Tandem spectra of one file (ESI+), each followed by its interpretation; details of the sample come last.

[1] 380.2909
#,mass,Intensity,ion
1,380.292,100,C21H38N3O3+ (precursor)
2,156.076,70,C6H10N3O2+
3,110.073,32,
4,362.275,14,
5,157.077,13,
6,83.060,8,C4H7N2+
7,199.076,7,C13H11O2+
8,157.029,6,
9,95.060,5,C5H7N2+
10,250.169,5,
11,105.068,5,
12,124.997,5,
13,378.189,5,
14,130.992,4,
15,265.975,4,
16,291.075,4,
17,294.191,4,
18,320.058,4,
19,334.290,4,
20,311.278,4,
21,197.126,4,
22,220.201,4,C10H26N3O2+
[M+H]+ of C21H37N3O3; a weak lead is His-C15:0, CCCCCCCCCCCCCCC(=O)NC(Cc1ncc[nH]1)C(=O)O or something close to it. Class: Carboxylic acids and derivatives. Confidence 0.58. It comes off at 233 s.
Candidates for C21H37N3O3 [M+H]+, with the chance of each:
  10% His-C15:0, CCCCCCCCCCCCCCC(=O)NC(Cc1ncc[nH]1)C(=O)O
  90% something else

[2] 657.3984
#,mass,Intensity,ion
1,360.192,100,
2,263.139,41,C14H19N2O3+
3,361.195,22,
4,657.399,14,C34H53N6O7+ (precursor)
5,199.145,12,C10H19N2O2+
6,459.260,12,C24H35N4O5+
7,171.149,10,C9H19N2O+
8,264.142,7,
9,395.267,4,
10,126.055,3,
Likely CC(C)C(N)C(=O)NC(C(=O)NC(C(=O)N1CCCC1C(=O)N1CCCC1C(=O)NC(Cc1ccccc1)C(=O)O)C(C)C)C(C)C or a close isomer (C34H52N6O7, [M+H]+). Class: Polypeptides. Confidence 0.72. It comes off at 163 s.
Candidates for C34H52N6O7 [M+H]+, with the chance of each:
  72% CC(C)C(N)C(=O)NC(C(=O)NC(C(=O)N1CCCC1C(=O)N1CCCC1C(=O)NC(Cc1ccccc1)C(=O)O)C(C)C)C(C)C
  28% something else

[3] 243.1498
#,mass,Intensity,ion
1,243.149,100,C15H19N2O+ (precursor)
2,134.085,23,C8H10N2+•
3,225.140,22,C15H17N2+ loss of H2O
4,121.075,16,C7H9N2+
5,172.076,13,C11H10NO+ loss of C4H9N
6,152.093,12,
7,226.214,10,
8,145.065,9,C10H9O+ loss of C5H10N2
9,91.055,9,C7H7+
10,213.133,8,
11,120.079,8,
12,197.119,8,C14H15N+•
13,123.091,8,C7H11N2+
14,115.054,7,C9H7+
15,210.116,7,C14H14N2+•
16,115.944,6,
17,84.080,6,C5H10N+
18,135.088,6,
19,218.123,5,
20,239.733,5,
21,97.100,5,C7H13+
22,138.084,5,
Ion C15H19N2O+, likely [M+H]+ of C15H18N2O; structure open. Confidence 0.81. It comes off at 185 s.

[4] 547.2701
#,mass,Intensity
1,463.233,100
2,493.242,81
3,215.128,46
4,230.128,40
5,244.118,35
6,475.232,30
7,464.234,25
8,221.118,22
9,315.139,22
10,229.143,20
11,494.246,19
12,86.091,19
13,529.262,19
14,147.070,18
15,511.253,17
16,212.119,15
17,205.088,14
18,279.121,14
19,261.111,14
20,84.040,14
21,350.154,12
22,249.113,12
Ranked ion formulas (unconfirmed): C31H36FN4O4+ (score 0.10, explains 92%). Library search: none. It comes off at 143 s.

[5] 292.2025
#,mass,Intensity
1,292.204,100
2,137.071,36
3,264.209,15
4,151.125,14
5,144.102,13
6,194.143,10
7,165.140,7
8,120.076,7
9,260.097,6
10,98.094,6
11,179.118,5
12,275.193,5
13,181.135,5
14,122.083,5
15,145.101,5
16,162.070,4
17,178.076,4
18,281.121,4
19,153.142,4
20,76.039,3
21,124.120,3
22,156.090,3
Precursor loses CO to 264.209. Low-mass fragments fit 145.101 C11H13+, 144.102 C7H14NO2+, 76.039 C2H6NO2+. No formula scored well. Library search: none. It comes off at 183 s.

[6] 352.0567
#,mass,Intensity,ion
1,136.021,100,C7H6NS+
2,217.042,34,C11H9N2OS+
3,85.039,25,C3H5N2O+
4,169.036,13,
5,152.012,10,
6,137.024,6,
7,352.056,5,C18H14N3OS2+ (precursor)
8,119.000,3,
9,218.046,3,
Tentative composition C18H14N3OS2+. Confidence 0.71. It comes off at 149 s.

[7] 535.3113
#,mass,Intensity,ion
1,293.186,100,C16H25N2O3+
2,180.101,56,C10H14NO2+
3,265.189,44,C15H25N2O2+
4,321.180,27,C17H25N2O4+
5,194.117,25,C11H16NO2+
6,294.188,20,
7,535.313,18,C27H43N4O7+ (precursor)
8,182.117,14,C10H16NO2+
9,196.169,14,C12H22NO+
10,237.193,11,C9H25N4O3+
11,266.193,9,
12,181.106,6,
13,229.156,5,C11H21N2O3+
14,418.229,5,
15,183.120,5,
16,152.105,4,
17,322.187,4,C14H28NO7+
18,195.120,4,
19,140.071,3,
Tentative composition C27H43N4O7+. This spectrum alone may not be enough to confirm it. Confidence 0.50. It comes off at 189 s.

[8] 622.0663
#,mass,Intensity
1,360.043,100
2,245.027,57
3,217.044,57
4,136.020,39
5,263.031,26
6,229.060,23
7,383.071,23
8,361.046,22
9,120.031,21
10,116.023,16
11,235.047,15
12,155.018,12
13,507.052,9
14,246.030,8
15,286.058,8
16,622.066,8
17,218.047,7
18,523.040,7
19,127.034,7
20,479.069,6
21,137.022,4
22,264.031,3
Ranked ion formulas (unconfirmed): C17H26N3O18P2+ (score 0.25, explains 100%). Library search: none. It comes off at 160 s.

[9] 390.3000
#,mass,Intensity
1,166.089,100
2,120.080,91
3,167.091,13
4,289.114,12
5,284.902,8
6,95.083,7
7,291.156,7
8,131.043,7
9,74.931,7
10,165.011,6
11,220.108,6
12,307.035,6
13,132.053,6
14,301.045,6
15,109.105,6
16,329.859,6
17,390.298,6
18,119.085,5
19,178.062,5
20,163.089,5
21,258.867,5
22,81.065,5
The ion is C24H40NO3+. A better scan would help confirm this. Much of the strong signal is not assigned to this ion. It comes off at 374 s.

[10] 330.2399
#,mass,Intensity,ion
1,185.165,100,C10H21N2O+
2,229.155,94,C11H21N2O3+
3,86.096,74,C5H12N+
4,213.160,49,C11H21N2O2+
5,231.171,23,C11H23N2O3+ loss of C5H9NO
6,328.224,15,
7,116.071,15,C5H10NO2+
8,197.128,12,C10H17N2O2+
9,230.158,11,
10,169.134,9,C9H17N2O+
11,186.168,8,
12,219.133,8,C9H19N2O4+
13,136.076,7,C8H10NO+
14,214.164,7,
15,215.142,7,
16,120.080,6,C8H10N+
17,84.081,5,C5H10N+
18,187.144,4,C9H19N2O2+
19,129.102,4,C6H13N2O+
20,84.044,4,C4H6NO+
21,132.104,4,
22,110.072,4,
[M+H]+ of C16H31N3O4; a weak lead is Ile-Val-Val, CCC(C)C(N)C(=O)NC(C(=O)NC(C(=O)O)C(C)C)C(C)C or something close to it. Confidence 0.51. It comes off at 136 s.
Candidates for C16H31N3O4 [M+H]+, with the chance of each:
  8% Ile-Val-Val, CCC(C)C(N)C(=O)NC(C(=O)NC(C(=O)O)C(C)C)C(C)C
  6% Leu-Val-Val, CC(C)CC(N)C(=O)NC(C(=O)NC(C(=O)O)C(C)C)C(C)C
  86% something else

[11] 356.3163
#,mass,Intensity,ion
1,132.103,100,C6H14NO2+
2,86.097,93,C5H12N+
3,75.025,12,
4,229.153,9,
5,125.125,9,
6,109.105,9,
7,160.028,9,
8,172.177,8,
9,101.063,8,
10,159.123,7,
11,317.209,7,
12,93.070,7,C7H9+
13,268.294,7,
14,95.084,6,C7H11+
15,231.004,6,
16,285.267,6,
17,287.261,6,
18,151.136,6,
19,331.320,6,
20,338.347,6,
21,315.303,5,
22,331.823,5,
Ion C21H42NO3+, likely [M+H]+ of C21H41NO3; structure open. Class: Carboxylic acids and derivatives. Confidence 0.83. It comes off at 374 s.
Candidates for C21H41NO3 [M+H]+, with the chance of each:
  10% 3-methyl-2-(pentadecanoylamino)pentanoic acid, CCCCCCCCCCCCCCC(=O)NC(C(=O)O)C(C)CC
  5% 4-methyl-2-(pentadecanoylamino)pentanoic acid, CCCCCCCCCCCCCCC(=O)NC(CC(C)C)C(=O)O (in silico)
  85% something else

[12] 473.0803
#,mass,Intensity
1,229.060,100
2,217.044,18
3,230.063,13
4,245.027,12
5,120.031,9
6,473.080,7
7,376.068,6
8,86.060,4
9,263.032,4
Ranked ion formulas (unconfirmed): C19H18N2NaO11+ (score 0.10, explains 97%). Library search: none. It comes off at 160 s.

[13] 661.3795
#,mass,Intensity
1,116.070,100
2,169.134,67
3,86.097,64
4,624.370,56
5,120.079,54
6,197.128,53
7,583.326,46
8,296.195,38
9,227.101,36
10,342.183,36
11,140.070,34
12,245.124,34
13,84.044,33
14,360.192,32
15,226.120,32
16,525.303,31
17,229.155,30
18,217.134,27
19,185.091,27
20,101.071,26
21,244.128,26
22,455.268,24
Low-mass fragments fit 169.134 C9H17N2O+, 116.070 C5H10NO2+, 101.071 C4H9N2O+, 86.097 C5H12N+, 84.044 C4H6NO+. Often a marker: 86.097 (leucine or isoleucine immonium), 84.044 (glutamate or glutamine fragment); isomers are possible. No formula scored well. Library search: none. It comes off at 171 s.

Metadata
Species named by the depositors: Homo sapiens
Instrument: maXis
Study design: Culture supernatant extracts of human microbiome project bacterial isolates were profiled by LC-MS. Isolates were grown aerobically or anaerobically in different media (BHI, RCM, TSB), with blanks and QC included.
Sample metadata: strain: Bacteroides salyersiae CL02T12C01; setting: anaerobic; extract: SPE, 100% methanol elution; material: culture supernatant; medium: tryptic soy broth; method: C18 reverse phase, positive ESI, maXis Impact HD
Study: HMP cultures full set
